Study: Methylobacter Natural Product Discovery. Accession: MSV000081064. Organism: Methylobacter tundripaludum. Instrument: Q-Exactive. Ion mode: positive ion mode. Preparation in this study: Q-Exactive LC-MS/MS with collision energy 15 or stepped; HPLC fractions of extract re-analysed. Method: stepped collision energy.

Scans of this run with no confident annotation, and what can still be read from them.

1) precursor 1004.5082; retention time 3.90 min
- +++ (> 50 %): 168.0657 [C8H10NO3+]; 169.1338 [C9H17N2O+]; 197.1286 [C10H17N2O2+]; 447.2607; 853.4471; 1004.5201 [C50H70N9O13+ (precursor)]
- ++ (15–50 %): 84.0446 [C4H6NO+]; 101.0711 [C4H9N2O+]; 140.0707 [C7H10NO2+]; 239.1142 [C10H15N4O3+]; 240.0981; 256.1331 [C16H18NO2+]; 257.1246; 284.1279 [C17H18NO3+]; 296.1967 [C15H26N3O3+]; 302.1383 [C17H20NO4+]; 558.2563; 703.3787
Result: Tentative composition C50H70N9O13+. Confidence 0.53.

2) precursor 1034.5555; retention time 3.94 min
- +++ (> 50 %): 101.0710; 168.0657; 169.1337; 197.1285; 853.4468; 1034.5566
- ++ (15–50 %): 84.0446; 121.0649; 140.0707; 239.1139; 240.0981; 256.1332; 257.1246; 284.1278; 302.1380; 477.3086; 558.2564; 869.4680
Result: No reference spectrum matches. No confident formula. By mass alone: 169.1337 C9H17N2O+, 168.0657 C8H10NO3+, 140.0707 C7H10NO2+, 121.0649 C8H9O+, 101.0710 C4H9N2O+, 84.0446 C4H6NO+.

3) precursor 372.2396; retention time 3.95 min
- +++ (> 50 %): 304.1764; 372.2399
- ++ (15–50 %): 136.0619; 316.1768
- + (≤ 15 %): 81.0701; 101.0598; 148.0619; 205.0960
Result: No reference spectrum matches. Candidate ion formulas, none certain: C20H30N5O2+ 0.51. Top candidate: [M+H]+ of C20H29N5O2. If C20H30N5O2+: assigned ions: 316.1768 C16H22N5O2+, 304.1764 C15H22N5O2+, 148.0619 C6H6N5+, 136.0619 C5H6N5+, 81.0701 C6H9+. Precursor loses C4H8 to 316.1768, C5H8 to 304.1764.
